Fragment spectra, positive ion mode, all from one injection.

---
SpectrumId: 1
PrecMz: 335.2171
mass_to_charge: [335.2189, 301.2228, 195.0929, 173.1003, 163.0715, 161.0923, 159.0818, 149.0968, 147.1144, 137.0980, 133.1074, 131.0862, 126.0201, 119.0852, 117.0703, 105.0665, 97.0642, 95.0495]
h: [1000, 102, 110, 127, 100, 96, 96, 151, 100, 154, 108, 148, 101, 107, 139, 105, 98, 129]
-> Ion formula probably C20H31O4+. A better scan would help confirm this. RT 5.5 min.

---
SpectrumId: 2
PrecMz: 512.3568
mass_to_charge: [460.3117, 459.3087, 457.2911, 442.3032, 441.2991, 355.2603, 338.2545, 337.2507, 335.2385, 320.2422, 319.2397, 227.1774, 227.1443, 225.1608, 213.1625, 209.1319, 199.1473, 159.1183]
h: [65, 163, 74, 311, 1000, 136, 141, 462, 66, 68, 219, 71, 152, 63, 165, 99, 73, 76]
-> Tentatively CCOC(=O)COC(=O)CCC(C)C1CCC2C3C(O)CC4CC(O)CCC4(C)C3CC(O)C12C or a related isomer (C28H46O7, [M+NH4]+). Class: Steroids and steroid derivatives. RT 5.4 min.
Peak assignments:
159.1183 C12H15+
199.1473 C15H19+
209.1319 C16H17+
213.1625 C16H21+
227.1443 C16H19O+
227.1774 C17H23+
441.2991 C28H41O4+ (loss of H9NO3)
459.3087 C28H43O5+ (loss of 2 H2O + NH3)
Ranked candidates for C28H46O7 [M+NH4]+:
CCOC(=O)COC(=O)CCC(C)C1CCC2C3C(O)CC4CC(O)CCC4(C)C3CC(O)C12C, p=0.32
CC(CCCOC(=O)CCC(=O)O)C1CCC2C3C(O)CC4CC(O)CCC4(C)C3CC(O)C12C, p=0.04
not listed, p=0.64

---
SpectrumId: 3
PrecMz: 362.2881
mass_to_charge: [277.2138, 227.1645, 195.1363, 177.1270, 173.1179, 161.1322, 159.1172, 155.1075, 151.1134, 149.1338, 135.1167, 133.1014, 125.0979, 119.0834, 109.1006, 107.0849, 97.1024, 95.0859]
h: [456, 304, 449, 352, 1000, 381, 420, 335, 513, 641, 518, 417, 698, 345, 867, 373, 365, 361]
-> Ion formula probably C19H40NO5+. RT 4.9 min.
Peak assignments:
95.0859 C7H11+
97.1024 C7H13+
107.0849 C8H11+
109.1006 C8H13+
133.1014 C10H13+
135.1167 C10H15+
149.1338 C11H17+
155.1075 C9H15O2+
159.1172 C12H15+
161.1322 C12H17+
173.1179 C9H17O3+ (loss of C10H23NO2)
177.1270 C12H17O+ (loss of C7H23NO4)
195.1363 C12H19O2+ (loss of C7H21NO3)
277.2138 C18H29O2+ (loss of CH11NO3)

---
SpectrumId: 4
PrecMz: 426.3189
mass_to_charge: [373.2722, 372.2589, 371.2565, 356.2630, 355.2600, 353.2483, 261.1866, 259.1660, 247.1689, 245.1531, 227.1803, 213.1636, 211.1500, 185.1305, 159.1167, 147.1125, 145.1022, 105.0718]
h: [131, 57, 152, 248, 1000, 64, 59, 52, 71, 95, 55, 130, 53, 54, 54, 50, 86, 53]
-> Tentatively cholic acid, CC(CCC(=O)O)C1CCC2C3C(O)CC4CC(O)CCC4(C)C3CC(O)C12C or a related isomer (C24H40O5, [M+NH4]+). Class: Steroids and steroid derivatives. A better scan would help confirm this. RT 5.1 min.
Peak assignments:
145.1022 C11H13+
159.1167 C12H15+
185.1305 C14H17+
211.1500 C16H19+
213.1636 C16H21+
227.1803 C17H23+ (loss of C7H21NO5)
355.2600 C24H35O2+ (loss of H9NO3)
373.2722 C24H37O3+ (loss of 2 H2O + NH3)
Ranked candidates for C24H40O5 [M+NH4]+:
Muricholic acid, CC(CCC(=O)O)C1CCC2C3C(O)C(O)C4CC(O)CCC4(C)C3CCC12C, p=0.21
cholic acid, CC(CCC(=O)O)C1CCC2C3C(O)CC4CC(O)CCC4(C)C3CC(O)C12C, p=0.05
1beta,3alpha,7alpha-Trihydroxy-5beta-cholan-24-oic Acid, CC(CCC(=O)O)C1CCC2C3C(O)CC4CC(O)CC(O)C4(C)C3CCC12C, p=0.04
1,3,12-Trihydroxycholan-24-oic acid, CC(CCC(=O)O)C1CCC2C3CCC4CC(O)CC(O)C4(C)C3CC(O)C12C, p=0.03
not listed, p=0.67

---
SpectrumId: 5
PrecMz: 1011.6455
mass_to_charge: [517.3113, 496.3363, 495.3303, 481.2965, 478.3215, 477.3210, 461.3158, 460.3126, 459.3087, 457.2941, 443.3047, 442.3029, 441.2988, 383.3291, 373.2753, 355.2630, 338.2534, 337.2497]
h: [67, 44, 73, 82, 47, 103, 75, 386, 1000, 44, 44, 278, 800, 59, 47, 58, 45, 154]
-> C56H92NaO14+; most likely C28H46O7 as [2M+Na]+. No structure assigned. Another ion of the same compound would help confirm this. RT 5.4 min.
Peak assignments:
373.2753 C24H37O3+

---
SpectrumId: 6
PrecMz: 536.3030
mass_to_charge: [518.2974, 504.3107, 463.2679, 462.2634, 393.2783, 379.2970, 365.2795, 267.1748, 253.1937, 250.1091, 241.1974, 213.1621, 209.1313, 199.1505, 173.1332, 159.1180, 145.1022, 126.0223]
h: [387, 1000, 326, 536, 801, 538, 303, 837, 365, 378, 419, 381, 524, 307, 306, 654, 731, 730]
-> Mass differences fit H2O to 518.2974. Candidate ion formulas, none certain: C29H46NO6S+ (score 0.34, explains 96%). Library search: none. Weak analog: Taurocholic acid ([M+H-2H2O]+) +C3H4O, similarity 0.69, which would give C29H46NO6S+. RT 4.8 min.

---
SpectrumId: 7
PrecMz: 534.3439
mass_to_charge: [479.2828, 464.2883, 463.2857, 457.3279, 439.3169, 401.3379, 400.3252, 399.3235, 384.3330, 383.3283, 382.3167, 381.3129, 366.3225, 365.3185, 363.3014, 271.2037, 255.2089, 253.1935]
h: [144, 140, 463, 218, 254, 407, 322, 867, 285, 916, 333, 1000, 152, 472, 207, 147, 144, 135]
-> The ion is C27H52NO7S+. A better scan would help confirm this. RT 5.2 min.

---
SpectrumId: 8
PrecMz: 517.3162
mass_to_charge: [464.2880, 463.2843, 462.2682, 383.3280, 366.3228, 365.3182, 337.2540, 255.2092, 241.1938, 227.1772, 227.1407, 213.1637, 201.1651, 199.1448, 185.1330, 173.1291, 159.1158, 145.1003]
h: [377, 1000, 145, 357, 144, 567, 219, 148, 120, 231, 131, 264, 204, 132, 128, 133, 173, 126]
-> C27H49O7S+; most likely C27H48O7S as [M+H]+. No structure assigned. Class: Steroids and steroid derivatives. RT 5.3 min.
Peak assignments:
145.1003 C11H13+
159.1158 C12H15+
185.1330 C14H17+
213.1637 C16H21+
227.1407 C16H19O+
227.1772 C17H23+
241.1938 C18H25+
255.2092 C19H27+
337.2540 C21H37OS+ (loss of C6H12O6)
463.2843 C27H43O4S+ (loss of 3 H2O)
Ranked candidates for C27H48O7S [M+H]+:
CC(CCCC(C)C1CCC2C3C(O)CC4CC(O)CCC4(C)C3CC(O)C12C)COS(=O)(=O)O (in silico), p=0.13
not listed, p=0.87

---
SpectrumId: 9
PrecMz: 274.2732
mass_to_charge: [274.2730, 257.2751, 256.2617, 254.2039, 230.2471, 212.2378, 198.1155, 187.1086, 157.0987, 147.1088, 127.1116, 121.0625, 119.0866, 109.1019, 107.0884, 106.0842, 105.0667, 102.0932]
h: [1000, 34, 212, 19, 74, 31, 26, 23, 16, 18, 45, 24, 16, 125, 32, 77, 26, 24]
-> Ion formula probably C16H36NO2+. RT 4.9 min.
Peak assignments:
109.1019 C8H13+ (loss of C8H23NO2)
127.1116 C8H15O+ (loss of C8H21NO)
212.2378 C14H30N+ (loss of C2H6O2)
230.2471 C14H32NO+ (loss of C2H4O)
256.2617 C16H34NO+ (loss of H2O)
274.2730 precursor
Ranked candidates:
Lauryldiethanolamine, CCCCCCCCCCCCN(CCO)CCO as [M+H]+, p=0.06
Palmitic acid, CCCCCCCCCCCCCCCC(=O)O as [M+NH4]+, p=0.06
not listed, p=0.88

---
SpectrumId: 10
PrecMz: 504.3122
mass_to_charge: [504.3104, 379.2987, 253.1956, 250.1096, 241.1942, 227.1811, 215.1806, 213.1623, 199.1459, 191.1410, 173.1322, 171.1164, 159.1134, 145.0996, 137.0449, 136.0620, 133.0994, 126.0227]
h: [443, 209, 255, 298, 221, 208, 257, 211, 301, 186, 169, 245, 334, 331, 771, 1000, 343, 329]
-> No confident formula. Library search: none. RT 4.9 min.

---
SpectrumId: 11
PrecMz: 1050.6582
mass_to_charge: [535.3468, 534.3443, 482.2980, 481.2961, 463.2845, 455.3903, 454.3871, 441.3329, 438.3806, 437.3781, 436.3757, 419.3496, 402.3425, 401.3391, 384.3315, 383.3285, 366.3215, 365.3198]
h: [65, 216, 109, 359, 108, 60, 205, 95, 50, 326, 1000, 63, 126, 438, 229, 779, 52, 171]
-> C54H100NO14S2+; most likely C27H48O7S as [2M+NH4]+. No structure assigned. Class: Steroids and steroid derivatives. Another ion of the same compound would help confirm this. RT 5.3 min.
Peak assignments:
383.3285 C27H43O+
401.3391 C27H45O2+
419.3496 C27H47O3+
436.3757 C27H50NO3+
441.3329 C29H45O3+
454.3871 C27H52NO4+

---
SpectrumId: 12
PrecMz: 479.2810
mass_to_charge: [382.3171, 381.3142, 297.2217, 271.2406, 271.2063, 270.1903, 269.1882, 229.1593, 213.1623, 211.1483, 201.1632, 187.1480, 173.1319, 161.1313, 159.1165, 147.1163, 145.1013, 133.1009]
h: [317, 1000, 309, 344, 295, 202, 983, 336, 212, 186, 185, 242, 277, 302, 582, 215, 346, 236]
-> Ion formula probably C27H43O5S+. A better scan would help confirm this. RT 5.1 min.
Peak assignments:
133.1009 C10H13+
145.1013 C11H13+
147.1163 C11H15+
159.1165 C12H15+
161.1313 C12H17+
173.1319 C13H17+
187.1480 C14H19+
201.1632 C15H21+
211.1483 C16H19+
213.1623 C16H21+
269.1882 C19H25O+
271.2406 C20H31+
381.3142 C27H41O+ (loss of H2O4S)

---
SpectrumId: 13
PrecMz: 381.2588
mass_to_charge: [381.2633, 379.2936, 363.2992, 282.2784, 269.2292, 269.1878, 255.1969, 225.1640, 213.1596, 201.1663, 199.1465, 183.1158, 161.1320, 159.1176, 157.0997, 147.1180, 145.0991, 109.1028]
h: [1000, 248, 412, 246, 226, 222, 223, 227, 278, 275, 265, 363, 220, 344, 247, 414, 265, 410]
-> C20H38NaO5+; most likely C20H38O5 as [M+Na]+. No structure assigned. Another ion of the same compound would help confirm this. RT 5.7 min.
Peak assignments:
109.1028 C8H13+
147.1180 C11H15+
159.1176 C12H15+
161.1320 C12H17+
225.1640 C17H21+ (loss of C3H17NaO5)
255.1969 C15H27O3+ (loss of C5H11NaO2)
381.2633 precursor

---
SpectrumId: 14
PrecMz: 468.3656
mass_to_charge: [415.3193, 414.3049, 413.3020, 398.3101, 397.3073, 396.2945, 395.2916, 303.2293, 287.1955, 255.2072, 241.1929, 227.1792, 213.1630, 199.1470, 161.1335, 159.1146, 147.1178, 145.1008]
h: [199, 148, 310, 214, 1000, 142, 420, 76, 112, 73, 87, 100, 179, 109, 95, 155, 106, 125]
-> [M+NH4]+ of C27H46O5; probably trihydroxycholestanoic acid, CC(CCCC(C)C1CCC2C3C(O)CC4CC(O)CCC4(C)C3CC(O)C12C)C(=O)O or a near isomer. Class: Steroids and steroid derivatives. RT 5.8 min.
Peak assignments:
145.1008 C11H13+
147.1178 C11H15+
161.1335 C12H17+
199.1470 C15H19+
213.1630 C16H21+
227.1792 C17H23+
241.1929 C18H25+
397.3073 C27H41O2+ (loss of H9NO3)
415.3193 C27H43O3+ (loss of 2 H2O + NH3)
Ranked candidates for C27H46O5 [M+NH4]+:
trihydroxycholestanoic acid, CC(CCCC(C)C1CCC2C3C(O)CC4CC(O)CCC4(C)C3CC(O)C12C)C(=O)O, p=0.25
CCCC1C(O)C2C(CC(O)C3(C)C(C(C)CCC(=O)O)CCC23)C2(C)CCC(O)CC12, p=0.10
1beta,3alpha,7alpha-trihydroxy-5beta-cholestan-26-oic acid, CC(CCCC(C)C1CCC2C3C(O)CC4CC(O)CC(O)C4(C)C3CCC12C)C(=O)O, p=0.07
CC(CCCC(C)C1CC(O)C2C3C(O)CC4CC(O)CCC4(C)C3CCC12C)C(=O)O, p=0.05
CCC1C(O)C2C(CC(O)C3(C)C(C(C)CC(C)C(=O)O)CCC23)C2(C)CCC(O)CC12, p=0.05
not listed, p=0.48

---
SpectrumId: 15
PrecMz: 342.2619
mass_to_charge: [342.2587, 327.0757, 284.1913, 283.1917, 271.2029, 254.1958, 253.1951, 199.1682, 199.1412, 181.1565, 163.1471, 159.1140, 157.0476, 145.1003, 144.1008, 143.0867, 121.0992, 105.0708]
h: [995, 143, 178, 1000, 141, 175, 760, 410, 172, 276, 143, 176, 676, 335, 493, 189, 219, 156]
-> Mass differences fit C3H9N to 283.1917. No confident formula. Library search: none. RT 4.9 min.

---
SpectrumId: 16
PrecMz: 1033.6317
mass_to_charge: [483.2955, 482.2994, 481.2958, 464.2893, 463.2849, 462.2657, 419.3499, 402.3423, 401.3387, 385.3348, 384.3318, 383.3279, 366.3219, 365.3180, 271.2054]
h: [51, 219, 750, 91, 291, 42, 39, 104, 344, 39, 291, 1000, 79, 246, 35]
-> Ion formula probably C54H97O14S2+. RT 5.3 min.
Peak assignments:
365.3180 C27H41+
383.3279 C27H43O+
401.3387 C27H45O2+

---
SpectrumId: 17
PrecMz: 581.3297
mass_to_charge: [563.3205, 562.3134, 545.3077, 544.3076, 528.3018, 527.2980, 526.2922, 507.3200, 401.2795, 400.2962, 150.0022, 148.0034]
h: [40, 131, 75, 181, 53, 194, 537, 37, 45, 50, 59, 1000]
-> C29H51NNaO7S+; most likely C29H51NO7S as [M+Na]+. No structure assigned. Class: Steroids and steroid derivatives. The selected precursor is its M+1 isotope peak. RT 4.9 min.

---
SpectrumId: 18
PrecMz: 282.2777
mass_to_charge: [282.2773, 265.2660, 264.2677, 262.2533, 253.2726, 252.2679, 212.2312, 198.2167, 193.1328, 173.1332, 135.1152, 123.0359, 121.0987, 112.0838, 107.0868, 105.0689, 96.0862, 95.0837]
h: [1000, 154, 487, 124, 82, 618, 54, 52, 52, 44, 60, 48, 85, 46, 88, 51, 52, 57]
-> The ion is C18H36NO+. A better scan would help confirm this. RT 5.5 min.
Peak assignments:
95.0837 C7H11+ (loss of C11H25NO)
105.0689 C8H9+ (loss of C10H27NO)
107.0868 C8H11+ (loss of C10H25NO)
135.1152 C10H15+ (loss of C8H21NO)
252.2679 C17H34N+ (loss of CH2O)
264.2677 C18H34N+ (loss of H2O)
282.2773 precursor

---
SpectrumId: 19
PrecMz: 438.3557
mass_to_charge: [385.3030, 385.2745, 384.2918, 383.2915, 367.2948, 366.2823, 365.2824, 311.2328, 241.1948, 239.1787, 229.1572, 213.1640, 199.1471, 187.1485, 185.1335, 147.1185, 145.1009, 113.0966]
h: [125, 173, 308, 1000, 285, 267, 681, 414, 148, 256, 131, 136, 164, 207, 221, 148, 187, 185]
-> The ion is C26H48NO4+. A better scan would help confirm this. Some main peaks are unassigned, so the spectrum may be mixed. RT 5.8 min.

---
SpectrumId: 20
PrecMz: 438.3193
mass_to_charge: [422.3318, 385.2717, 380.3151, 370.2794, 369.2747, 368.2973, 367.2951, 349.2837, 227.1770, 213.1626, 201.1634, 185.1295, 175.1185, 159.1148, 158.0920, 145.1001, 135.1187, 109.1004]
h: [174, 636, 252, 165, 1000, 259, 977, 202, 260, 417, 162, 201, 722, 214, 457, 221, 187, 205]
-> Ion formula probably C25H44NO5+. RT 5.7 min.
Peak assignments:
109.1004 C8H13+
145.1001 C11H13+
201.1634 C15H21+
213.1626 C16H21+
227.1770 C17H23+
380.3151 C23H42NO3+ (loss of C2H2O2)
385.2717 C25H37O3+ (loss of 2 H2O + NH3)

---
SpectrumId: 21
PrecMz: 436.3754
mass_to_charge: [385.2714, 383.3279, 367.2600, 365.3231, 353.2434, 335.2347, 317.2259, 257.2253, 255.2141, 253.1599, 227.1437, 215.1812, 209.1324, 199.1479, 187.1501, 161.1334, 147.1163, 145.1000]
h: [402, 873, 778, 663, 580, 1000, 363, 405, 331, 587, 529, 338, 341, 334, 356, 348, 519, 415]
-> The ion is C27H50NO3+. Some main peaks are unassigned, so the spectrum may be mixed. RT 5.3 min.

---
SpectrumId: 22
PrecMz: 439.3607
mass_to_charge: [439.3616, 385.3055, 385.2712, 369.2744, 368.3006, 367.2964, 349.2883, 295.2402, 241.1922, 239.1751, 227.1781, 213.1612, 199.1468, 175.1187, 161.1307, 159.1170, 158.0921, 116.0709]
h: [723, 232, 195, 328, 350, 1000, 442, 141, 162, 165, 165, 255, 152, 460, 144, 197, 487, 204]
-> A weak lead: FA 18:1 amide of arginine, C24H46N4O3, [M+H]+. RT 5.8 min.
Peak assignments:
116.0709 C5H10NO2+
158.0921 C6H12N3O2+
159.1170 C12H15+
161.1307 C12H17+
175.1187 C6H15N4O2+
199.1468 C15H19+
227.1781 C17H23+
239.1751 C13H23N2O2+
349.2883 C21H37N2O2+ (loss of C3H10N2O)
367.2964 C21H39N2O3+ (loss of C3H8N2)
439.3616 precursor

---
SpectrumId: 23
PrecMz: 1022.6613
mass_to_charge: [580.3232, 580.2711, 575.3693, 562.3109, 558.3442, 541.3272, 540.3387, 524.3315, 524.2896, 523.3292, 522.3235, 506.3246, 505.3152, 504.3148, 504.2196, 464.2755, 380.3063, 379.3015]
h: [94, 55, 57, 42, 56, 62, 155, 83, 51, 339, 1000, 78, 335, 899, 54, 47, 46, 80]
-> Ion formula probably C56H93N3NaO12+. Another ion of the same compound would help confirm this. Some main peaks are unassigned, so the spectrum may be mixed. RT 4.9 min.

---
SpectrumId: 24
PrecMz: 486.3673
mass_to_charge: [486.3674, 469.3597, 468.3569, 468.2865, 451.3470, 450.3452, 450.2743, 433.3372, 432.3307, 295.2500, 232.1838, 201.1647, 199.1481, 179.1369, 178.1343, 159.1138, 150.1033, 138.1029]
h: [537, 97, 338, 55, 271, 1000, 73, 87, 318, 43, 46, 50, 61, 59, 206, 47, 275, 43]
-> Ion formula probably C29H48N3O3+. RT 4.9 min.
Peak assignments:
138.1029 C7H12N3+
150.1033 C8H12N3+
159.1138 C7H15N2O2+
178.1343 C10H16N3+
199.1481 C15H19+
201.1647 C15H21+
433.3372 C26H45N2O3+ (loss of C3H3N)
450.3452 C29H44N3O+ (loss of 2 H2O)
468.3569 C29H46N3O2+ (loss of H2O)
486.3674 precursor

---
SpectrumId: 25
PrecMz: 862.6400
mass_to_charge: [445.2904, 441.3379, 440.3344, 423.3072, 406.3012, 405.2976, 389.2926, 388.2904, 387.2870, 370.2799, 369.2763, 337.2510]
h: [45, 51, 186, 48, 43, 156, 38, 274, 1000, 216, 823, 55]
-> Ion formula probably C50H88NO10+. Another ion of the same compound would help confirm this. RT 5.6 min.
Peak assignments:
337.2510 C24H33O+
369.2763 C25H37O2+
387.2870 C25H39O3+
405.2976 C25H41O4+

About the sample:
Source given for the study: animalia
Instrument: maXis
Preparation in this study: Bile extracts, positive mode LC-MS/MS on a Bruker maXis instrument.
Method: positive mode LC-MS/MS, maXis
Material: bile
Project: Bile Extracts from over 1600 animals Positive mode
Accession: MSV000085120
